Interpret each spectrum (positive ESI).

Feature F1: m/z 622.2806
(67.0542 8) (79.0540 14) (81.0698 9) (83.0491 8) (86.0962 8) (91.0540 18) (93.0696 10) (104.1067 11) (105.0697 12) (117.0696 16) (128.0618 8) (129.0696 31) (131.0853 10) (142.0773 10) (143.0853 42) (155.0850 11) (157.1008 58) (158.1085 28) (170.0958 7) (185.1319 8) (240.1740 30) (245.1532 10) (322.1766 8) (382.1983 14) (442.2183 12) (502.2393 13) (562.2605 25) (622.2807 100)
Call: Neutral losses: C2H4O2 to 562.2605, C6H12O6 to 442.2183. Low-mass fragments fit 170.0958 C12H12N+, 157.1008 C12H13+, 155.0850 C12H11+, 143.0853 C11H11+, 131.0853 C10H11+, 129.0696 C10H9+, 117.0696 C9H9+, 105.0697 C8H9+, 104.1067 C5H14NO+, 93.0696 C7H9+, 91.0540 C7H7+, 86.0962 C5H12N+, 83.0491 C5H7O+, 81.0698 C6H9+, 79.0540 C6H7+, 67.0542 C5H7+. Often a marker: 104.1067 (choline), 91.0540 (benzyl or tropylium); isomers are possible. Tentative formulas, best first: C24H49NO15P+ 0.13. RT 172 s.

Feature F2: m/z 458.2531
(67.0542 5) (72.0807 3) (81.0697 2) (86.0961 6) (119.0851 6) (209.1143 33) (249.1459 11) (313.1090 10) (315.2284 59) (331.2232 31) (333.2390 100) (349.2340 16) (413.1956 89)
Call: Neutral losses: C2H7N to 413.1956. Low-mass fragments fit 119.0851 C9H11+, 86.0961 C5H12N+. RT 197 s.

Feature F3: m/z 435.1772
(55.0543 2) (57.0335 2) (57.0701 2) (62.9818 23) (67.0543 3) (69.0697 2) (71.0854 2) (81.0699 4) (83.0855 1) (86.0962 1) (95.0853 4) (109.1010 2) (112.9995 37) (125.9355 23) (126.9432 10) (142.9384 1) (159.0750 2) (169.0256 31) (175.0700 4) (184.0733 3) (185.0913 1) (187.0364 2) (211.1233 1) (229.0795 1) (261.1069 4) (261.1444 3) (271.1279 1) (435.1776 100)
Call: Low-mass fragments fit 95.0853 C7H11+, 81.0699 C6H9+, 69.0697 C5H9+, 67.0543 C5H7+, 57.0701 C4H9+, 57.0335 C3H5O+. RT 198 s.

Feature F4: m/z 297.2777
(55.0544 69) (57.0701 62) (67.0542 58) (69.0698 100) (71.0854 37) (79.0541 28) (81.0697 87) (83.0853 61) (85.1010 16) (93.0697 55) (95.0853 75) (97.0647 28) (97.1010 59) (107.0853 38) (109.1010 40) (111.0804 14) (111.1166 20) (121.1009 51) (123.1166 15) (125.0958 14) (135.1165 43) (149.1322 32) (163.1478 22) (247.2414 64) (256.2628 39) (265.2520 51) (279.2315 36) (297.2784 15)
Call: Tentatively the lipid FA 18:1 methyl ester (C19H36O2, [M+H]+). RT 195 s.
Peak formulas, by exact mass: 55.0544: C4H7+; 57.0701: C4H9+; 67.0542: C5H7+; 69.0698: C5H9+; 71.0854: C5H11+; 79.0541: C6H7+; 81.0697: C6H9+; 83.0853: C6H11+; 85.1010: C6H13+; 93.0697: C7H9+; 95.0853: C7H11+; 97.0647: C6H9O+; 97.1010: C7H13+; 107.0853: C8H11+ (loss of C11H26O2); 109.1010: C8H13+ (loss of C11H24O2); 111.0804: C7H11O+ (loss of C12H26O); 111.1166: C8H15+ (loss of C11H22O2); 121.1009: C9H13+ (loss of C10H24O2); 123.1166: C9H15+ (loss of C10H22O2); 125.0958: C8H13O+ (loss of C11H24O); 135.1165: C10H15+ (loss of C9H22O2); 149.1322: C11H17+ (loss of C8H20O2); 163.1478: C12H19+ (loss of C7H18O2); 247.2414: C18H31+ (loss of CH6O2); 265.2520: C18H33O+ (loss of CH4O); 297.2784: precursor

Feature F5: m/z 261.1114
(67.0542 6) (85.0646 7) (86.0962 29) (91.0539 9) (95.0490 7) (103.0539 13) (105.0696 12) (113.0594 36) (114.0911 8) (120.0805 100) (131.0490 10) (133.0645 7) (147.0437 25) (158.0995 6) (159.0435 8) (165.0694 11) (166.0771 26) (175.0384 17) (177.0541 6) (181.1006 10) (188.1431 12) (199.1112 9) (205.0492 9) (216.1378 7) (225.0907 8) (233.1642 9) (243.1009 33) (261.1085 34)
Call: Neutral losses: H2O to 243.1009. Low-mass fragments fit 120.0805 C8H10N+, 114.0911 C6H12NO+, 113.0594 C6H9O2+, 105.0696 C8H9+, 103.0539 C8H7+, 95.0490 C6H7O+, 91.0539 C7H7+, 86.0962 C5H12N+, 85.0646 C5H9O+, 67.0542 C5H7+. Often a marker: 120.0805 (phenylalanine immonium), 86.0962 (leucine or isoleucine immonium); isomers are possible. RT 148 s.

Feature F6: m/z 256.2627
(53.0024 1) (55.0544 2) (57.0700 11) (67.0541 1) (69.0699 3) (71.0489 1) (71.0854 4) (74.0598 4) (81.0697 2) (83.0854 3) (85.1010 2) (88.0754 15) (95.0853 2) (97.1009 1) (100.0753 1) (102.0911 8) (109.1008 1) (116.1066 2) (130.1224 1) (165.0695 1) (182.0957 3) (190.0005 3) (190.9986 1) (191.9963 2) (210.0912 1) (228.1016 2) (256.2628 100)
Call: [M+H]+ of C16H33NO; probably Palmitamide, CCCCCCCCCCCCCCCC(N)=O or a near isomer. RT 193 s.
Peak formulas, by exact mass: 55.0544: C4H7+; 57.0700: C4H9+ (loss of C12H25NO); 67.0541: C5H7+ (loss of C11H27NO); 69.0699: C5H9+ (loss of C11H25NO); 71.0489: C4H7O+ (loss of C12H27N); 71.0854: C5H11+ (loss of C11H23NO); 74.0598: C3H8NO+ (loss of C13H26); 81.0697: C6H9+ (loss of C10H25NO); 83.0854: C6H11+ (loss of C10H23NO); 85.1010: C6H13+ (loss of C10H21NO); 88.0754: C4H10NO+ (loss of C12H24); 95.0853: C7H11+ (loss of C9H23NO); 97.1009: C7H13+ (loss of C9H21NO); 100.0753: C5H10NO+ (loss of C11H24); 102.0911: C5H12NO+ (loss of C11H22); 109.1008: C8H13+ (loss of C8H21NO); 116.1066: C6H14NO+ (loss of C10H20); 130.1224: C7H16NO+ (loss of C9H18); 256.2628: precursor
Possible structures for C16H33NO [M+H]+ (probability): Palmitamide, CCCCCCCCCCCCCCCC(N)=O: 86%; not listed: 14%

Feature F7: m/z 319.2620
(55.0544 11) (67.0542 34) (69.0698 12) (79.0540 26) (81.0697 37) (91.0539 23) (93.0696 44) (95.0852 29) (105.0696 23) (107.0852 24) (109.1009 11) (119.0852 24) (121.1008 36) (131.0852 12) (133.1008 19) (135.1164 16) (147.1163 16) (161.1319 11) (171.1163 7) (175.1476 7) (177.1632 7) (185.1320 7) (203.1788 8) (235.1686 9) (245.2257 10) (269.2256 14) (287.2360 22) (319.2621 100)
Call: Tentatively the lipid FA 20:3;O methyl ester (C21H36O3, [M+H-H2O]+). RT 204 s.
Peak formulas, by exact mass: 55.0544: C4H7+; 67.0542: C5H7+; 69.0698: C5H9+; 79.0540: C6H7+; 81.0697: C6H9+; 91.0539: C7H7+; 93.0696: C7H9+; 95.0852: C7H11+; 105.0696: C8H9+; 107.0852: C8H11+; 109.1009: C8H13+; 119.0852: C9H11+; 121.1008: C9H13+ (loss of C12H22O2); 131.0852: C10H11+ (loss of C11H24O2); 133.1008: C10H13+ (loss of C11H22O2); 135.1164: C10H15+ (loss of C11H20O2); 147.1163: C11H15+ (loss of C10H20O2); 161.1319: C12H17+ (loss of C9H18O2); 171.1163: C13H15+ (loss of C8H20O2); 175.1476: C13H19+ (loss of C8H16O2); 177.1632: C13H21+ (loss of C8H14O2); 203.1788: C15H23+ (loss of C6H12O2); 235.1686: C15H23O2+ (loss of C6H12); 245.2257: C18H29+ (loss of C3H6O2); 269.2256: C20H29+ (loss of CH6O2); 287.2360: C20H31O+ (loss of CH4O); 319.2621: precursor

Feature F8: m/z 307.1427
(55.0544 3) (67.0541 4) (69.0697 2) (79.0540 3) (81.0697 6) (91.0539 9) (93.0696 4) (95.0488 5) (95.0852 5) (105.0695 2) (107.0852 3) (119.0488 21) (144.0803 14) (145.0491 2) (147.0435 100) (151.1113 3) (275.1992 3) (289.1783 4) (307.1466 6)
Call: Tentatively O=C(C=Cc1ccc(O)cc1)NCCc1c[nH]c2ccccc12 (C19H18N2O2, [M+H]+). Likely class: Indoles and derivatives. RT 158 s.
Peak formulas, by exact mass: 81.0697: C6H9+; 91.0539: C7H7+; 93.0696: C7H9+; 95.0488: C6H7O+; 95.0852: C7H11+; 119.0488: C8H7O+ (loss of C11H12N2O); 144.0803: C10H10N+ (loss of C9H9NO2); 147.0435: C9H7O2+ (loss of C10H12N2); 307.1466: precursor
Possible structures for C19H18N2O2 [M+H]+ (probability): O=C(C=Cc1ccc(O)cc1)NCCc1c[nH]c2ccccc12: 50%; O=C(C=Cc1ccc(O)cc1)NCCc1cc2ccccc2[nH]1: 6%; not listed: 44%

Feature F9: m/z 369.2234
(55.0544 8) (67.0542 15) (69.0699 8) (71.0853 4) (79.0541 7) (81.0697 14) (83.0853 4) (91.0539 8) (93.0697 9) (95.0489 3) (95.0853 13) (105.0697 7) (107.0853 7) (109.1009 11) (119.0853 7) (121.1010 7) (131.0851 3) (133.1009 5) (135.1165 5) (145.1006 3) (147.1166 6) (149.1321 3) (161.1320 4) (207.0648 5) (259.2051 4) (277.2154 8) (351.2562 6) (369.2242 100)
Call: Low-mass fragments fit 161.1320 C12H17+, 149.1321 C11H17+, 147.1166 C11H15+, 145.1006 C11H13+, 135.1165 C10H15+, 133.1009 C10H13+, 131.0851 C10H11+, 121.1010 C9H13+, 119.0853 C9H11+, 109.1009 C8H13+, 107.0853 C8H11+, 105.0697 C8H9+, 95.0853 C7H11+, 95.0489 C6H7O+, 93.0697 C7H9+, 91.0539 C7H7+, 83.0853 C6H11+, 81.0697 C6H9+, 79.0541 C6H7+, 71.0853 C5H11+, 69.0699 C5H9+, 67.0542 C5H7+, 55.0544 C4H7+. Often a marker: 91.0539 (benzyl or tropylium); isomers are possible. RT 156 s.

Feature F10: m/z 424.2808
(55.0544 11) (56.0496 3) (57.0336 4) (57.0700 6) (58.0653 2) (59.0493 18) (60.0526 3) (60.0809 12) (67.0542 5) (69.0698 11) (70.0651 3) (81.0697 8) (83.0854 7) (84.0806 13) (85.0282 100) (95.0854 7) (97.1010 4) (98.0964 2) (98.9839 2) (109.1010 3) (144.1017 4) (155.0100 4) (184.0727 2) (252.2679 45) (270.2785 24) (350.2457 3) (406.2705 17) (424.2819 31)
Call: Tentatively the lipid LPE O-15:1 (C20H42NO6P, [M+H]+). RT 176 s.
Peak formulas, by exact mass: 55.0544: C4H7+; 57.0336: C3H5O+; 57.0700: C4H9+; 59.0493: C3H7O+; 60.0809: C3H10N+; 67.0542: C5H7+; 69.0698: C5H9+; 81.0697: C6H9+; 83.0854: C6H11+; 84.0806: C5H10N+; 85.0282: C4H5O2+; 95.0854: C7H11+; 252.2679: C17H34N+ (loss of C3H9O6P); 270.2785: C17H36NO+ (loss of C3H7O5P); 406.2705: C20H41NO5P+ (loss of H2O); 424.2819: precursor

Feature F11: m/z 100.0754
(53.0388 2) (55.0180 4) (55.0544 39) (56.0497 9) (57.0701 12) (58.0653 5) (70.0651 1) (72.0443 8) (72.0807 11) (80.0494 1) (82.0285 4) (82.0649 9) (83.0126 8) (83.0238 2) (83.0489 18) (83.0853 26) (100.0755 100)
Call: Ion C5H10NO+, likely [M+H]+ of C5H9NO; structure open. RT 205 s.
Peak formulas, by exact mass: 55.0180: C3H3O+ (loss of C2H7N); 55.0544: C4H7+ (loss of CH3NO); 56.0497: C3H6N+ (loss of C2H4O); 57.0701: C4H9+ (loss of HNCO); 58.0653: C3H8N+ (loss of C2H2O); 72.0443: C3H6NO+ (loss of C2H4); 72.0807: C4H10N+ (loss of CO); 82.0649: C5H8N+ (loss of H2O); 83.0489: C5H7O+ (loss of NH3); 100.0755: precursor

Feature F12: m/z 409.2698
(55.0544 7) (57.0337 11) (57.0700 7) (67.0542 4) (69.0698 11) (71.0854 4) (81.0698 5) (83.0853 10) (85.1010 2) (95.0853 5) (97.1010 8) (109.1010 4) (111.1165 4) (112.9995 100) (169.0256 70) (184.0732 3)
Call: Ion C20H42O6P+, likely [M+H]+ of C20H41O6P; structure open. RT 185 s.
Peak formulas, by exact mass: 55.0544: C4H7+; 57.0337: C3H5O+; 57.0700: C4H9+; 69.0698: C5H9+; 71.0854: C5H11+; 81.0698: C6H9+; 83.0853: C6H11+; 95.0853: C7H11+; 97.1010: C7H13+; 112.9995: CH6O4P+; 169.0256: C4H10O5P+
Possible structures for C20H41O6P [M+H]+ (probability): CCCCCCCCCCCCCCCC1OCC(COP(=O)(O)OC)O1 (in silico): 19%; not listed: 81%

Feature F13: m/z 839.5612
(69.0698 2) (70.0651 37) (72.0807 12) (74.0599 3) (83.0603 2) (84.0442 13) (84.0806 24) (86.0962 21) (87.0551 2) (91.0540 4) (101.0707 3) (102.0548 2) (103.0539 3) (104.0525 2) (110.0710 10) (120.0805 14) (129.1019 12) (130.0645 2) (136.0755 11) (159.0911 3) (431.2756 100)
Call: Low-mass fragments fit 136.0755 C8H10NO+, 129.1019 C6H13N2O+, 120.0805 C8H10N+, 110.0710 C5H8N3+, 86.0962 C5H12N+, 84.0806 C5H10N+, 84.0442 C4H6NO+, 72.0807 C4H10N+, 70.0651 C4H8N+. Often a marker: 86.0962 (leucine or isoleucine immonium), 84.0806 (lysine or pipecolate immonium), 70.0651 (proline immonium); isomers are possible. RT 163 s.

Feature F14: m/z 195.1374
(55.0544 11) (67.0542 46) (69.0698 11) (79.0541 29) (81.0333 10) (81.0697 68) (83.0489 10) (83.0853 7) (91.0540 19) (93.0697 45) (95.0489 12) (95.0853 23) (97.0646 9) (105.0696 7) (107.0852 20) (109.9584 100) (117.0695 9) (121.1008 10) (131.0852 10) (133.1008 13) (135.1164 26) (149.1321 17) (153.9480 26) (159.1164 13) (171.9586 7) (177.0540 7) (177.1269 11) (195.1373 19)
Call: The ion is C12H19O2+. RT 171 s.
Peak formulas, by exact mass: 55.0544: C4H7+ (loss of C8H12O2); 67.0542: C5H7+ (loss of C7H12O2); 69.0698: C5H9+ (loss of C7H10O2); 79.0541: C6H7+ (loss of C6H12O2); 81.0333: C5H5O+ (loss of C7H14O); 81.0697: C6H9+ (loss of C6H10O2); 83.0489: C5H7O+ (loss of C7H12O); 83.0853: C6H11+ (loss of C6H8O2); 91.0540: C7H7+ (loss of C5H12O2); 93.0697: C7H9+ (loss of C5H10O2); 95.0489: C6H7O+ (loss of C6H12O); 95.0853: C7H11+ (loss of C5H8O2); 97.0646: C6H9O+ (loss of C6H10O); 105.0696: C8H9+ (loss of C4H10O2); 107.0852: C8H11+ (loss of C4H8O2); 117.0695: C9H9+ (loss of C3H10O2); 121.1008: C9H13+ (loss of C3H6O2); 131.0852: C10H11+ (loss of C2H8O2); 133.1008: C10H13+ (loss of C2H6O2); 135.1164: C10H15+ (loss of C2H4O2); 149.1321: C11H17+ (loss of CH2O2); 159.1164: C12H15+ (loss of 2 H2O); 177.1269: C12H17O+ (loss of H2O); 195.1373: precursor

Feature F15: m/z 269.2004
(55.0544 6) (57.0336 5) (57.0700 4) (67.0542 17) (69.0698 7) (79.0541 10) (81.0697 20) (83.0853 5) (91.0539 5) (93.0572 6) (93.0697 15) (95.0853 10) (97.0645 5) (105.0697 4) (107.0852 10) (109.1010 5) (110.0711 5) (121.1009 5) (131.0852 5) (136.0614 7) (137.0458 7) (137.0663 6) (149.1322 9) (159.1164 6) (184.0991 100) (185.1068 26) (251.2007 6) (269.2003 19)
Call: [M+H]+ of C18H24N2, probably 6PPD, CC(C)CC(C)Nc1ccc(Nc2ccccc2)cc1. Likely class: Organonitrogen compounds. RT 158 s.
Peak formulas, by exact mass: 55.0544: C4H7+; 57.0700: C4H9+; 67.0542: C5H7+; 69.0698: C5H9+; 79.0541: C6H7+ (loss of C12H18N2); 81.0697: C6H9+ (loss of C12H16N2); 83.0853: C6H11+ (loss of C12H14N2); 91.0539: C7H7+ (loss of C11H18N2); 93.0697: C7H9+ (loss of C11H16N2); 95.0853: C7H11+ (loss of C11H14N2); 105.0697: C8H9+ (loss of C10H16N2); 107.0852: C8H11+ (loss of C10H14N2); 109.1010: C8H13+ (loss of C10H12N2); 121.1009: C9H13+ (loss of C9H12N2); 131.0852: C10H11+ (loss of C8H14N2); 149.1322: C11H17+ (loss of C7H8N2); 159.1164: C12H15+ (loss of C6H10N2); 184.0991: C12H12N2+•; 185.1068: C12H13N2+ (loss of C6H12); 269.2003: precursor
Possible structures for C18H24N2 [M+H]+ (probability): 6PPD, CC(C)CC(C)Nc1ccc(Nc2ccccc2)cc1: 81%; 4-N-(3-methylpentan-2-yl)-1-N-phenylbenzene-1,4-diamine, CCC(C)C(C)Nc1ccc(Nc2ccccc2)cc1: 9%; N-(4-Methylpentan-2-yl)-N-phenylbenzene-1,4-diamine, CC(C)CC(C)N(c1ccccc1)c1ccc(N)cc1: 5%; not listed: 5%

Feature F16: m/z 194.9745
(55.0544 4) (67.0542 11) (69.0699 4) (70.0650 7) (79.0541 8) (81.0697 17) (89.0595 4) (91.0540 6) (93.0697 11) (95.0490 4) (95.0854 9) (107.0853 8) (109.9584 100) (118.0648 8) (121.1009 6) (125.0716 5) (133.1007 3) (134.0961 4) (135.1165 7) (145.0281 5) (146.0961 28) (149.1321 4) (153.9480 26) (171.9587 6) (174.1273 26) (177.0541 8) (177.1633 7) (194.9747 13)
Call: Likely inorganic or metal-containing ion. This scan alone may not settle the call. RT 181 s.

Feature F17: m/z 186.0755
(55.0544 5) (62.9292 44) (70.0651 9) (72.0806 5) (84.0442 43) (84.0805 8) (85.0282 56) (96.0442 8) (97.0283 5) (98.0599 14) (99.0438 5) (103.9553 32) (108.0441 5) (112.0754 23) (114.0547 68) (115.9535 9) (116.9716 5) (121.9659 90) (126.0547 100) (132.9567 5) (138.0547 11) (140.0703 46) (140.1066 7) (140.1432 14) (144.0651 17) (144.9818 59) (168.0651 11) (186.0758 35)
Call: Ion formula probably C8H12NO4+. RT 186 s.
Peak formulas, by exact mass: 55.0544: C4H7+ (loss of C4H5NO4); 70.0651: C4H8N+ (loss of C4H4O4); 72.0806: C4H10N+ (loss of C4H2O4); 84.0442: C4H6NO+ (loss of C4H6O3); 84.0805: C5H10N+ (loss of C3H2O4); 85.0282: C4H5O2+ (loss of C4H7NO2); 96.0442: C5H6NO+ (loss of C3H6O3); 97.0283: C5H5O2+ (loss of C3H7NO2); 98.0599: C5H8NO+ (loss of C3H4O3); 99.0438: C5H7O2+ (loss of C3H5NO2); 108.0441: C6H6NO+ (loss of C2H6O3); 112.0754: C6H10NO+ (loss of C2H2O3); 114.0547: C5H8NO2+ (loss of C3H4O2); 126.0547: C6H8NO2+ (loss of C2H4O2); 138.0547: C7H8NO2+ (loss of CH4O2); 140.0703: C7H10NO2+ (loss of CH2O2); 144.0651: C6H10NO3+ (loss of C2H2O); 168.0651: C8H10NO3+ (loss of H2O); 186.0758: precursor

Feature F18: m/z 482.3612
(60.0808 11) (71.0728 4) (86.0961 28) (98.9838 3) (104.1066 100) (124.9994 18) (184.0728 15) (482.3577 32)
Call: Tentatively the lipid LPC O-16:0 (C24H52NO6P, [M+H]+). RT 177 s.
Peak formulas, by exact mass: 60.0808: C3H10N+; 86.0961: C5H12N+; 104.1066: C5H14NO+; 124.9994: C2H6O4P+; 184.0728: C5H15NO4P+; 482.3577: precursor

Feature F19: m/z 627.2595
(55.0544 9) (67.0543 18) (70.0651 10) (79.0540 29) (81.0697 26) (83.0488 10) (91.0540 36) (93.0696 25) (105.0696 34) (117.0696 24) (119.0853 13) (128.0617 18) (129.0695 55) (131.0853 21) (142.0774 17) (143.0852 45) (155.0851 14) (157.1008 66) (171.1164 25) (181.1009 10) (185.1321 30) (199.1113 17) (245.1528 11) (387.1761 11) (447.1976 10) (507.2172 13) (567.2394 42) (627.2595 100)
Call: Neutral losses: C2H4O2 to 567.2394, C6H12O6 to 447.1976. Low-mass fragments fit 171.1164 C13H15+, 157.1008 C12H13+, 155.0851 C12H11+, 143.0852 C11H11+, 131.0853 C10H11+, 129.0695 C10H9+, 119.0853 C9H11+, 117.0696 C9H9+, 105.0696 C8H9+, 93.0696 C7H9+, 91.0540 C7H7+, 83.0488 C5H7O+, 81.0697 C6H9+, 79.0540 C6H7+, 70.0651 C4H8N+, 67.0543 C5H7+, 55.0544 C4H7+. Often a marker: 91.0540 (benzyl or tropylium), 70.0651 (proline immonium); isomers are possible. Tentative formulas, best first: C25H43N2O16+ 0.38. RT 169 s.

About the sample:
Sample origin: Mus musculus
MS platform: Q Exactive
Preparation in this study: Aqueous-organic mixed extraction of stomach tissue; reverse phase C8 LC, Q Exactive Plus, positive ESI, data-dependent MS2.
Sample: stomach position: middle; material: stomach tissue; time: 89 days; health: uninfected; method: C8 reverse phase, positive ESI, Q Exactive Plus, ddMS2
Project: Mice GIMap Stomach Positive
MassIVE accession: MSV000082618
